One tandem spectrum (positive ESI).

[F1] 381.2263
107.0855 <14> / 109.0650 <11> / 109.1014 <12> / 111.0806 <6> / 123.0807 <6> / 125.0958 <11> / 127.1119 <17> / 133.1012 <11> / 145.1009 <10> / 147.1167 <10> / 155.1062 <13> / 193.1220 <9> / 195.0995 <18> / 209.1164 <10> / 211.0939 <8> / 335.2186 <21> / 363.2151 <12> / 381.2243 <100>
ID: Fragments with one fitting formula: 147.1167 C11H15+, 145.1009 C11H13+, 133.1012 C10H13+, 127.1119 C8H15O+, 125.0958 C8H13O+, 123.0807 C8H11O+, 111.0806 C7H11O+, 109.1014 C8H13+, 109.0650 C7H9O+, 107.0855 C8H11+. No formula scored well. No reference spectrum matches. tR 261 s.

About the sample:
Listed for the study as a whole: Homo sapiens, Felis catus
Instrument: qExactive
Sample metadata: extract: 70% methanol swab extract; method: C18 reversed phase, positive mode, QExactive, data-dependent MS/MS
Study: Fermentation Festival Samples GNPS
Keywords: Fermentation
Accession: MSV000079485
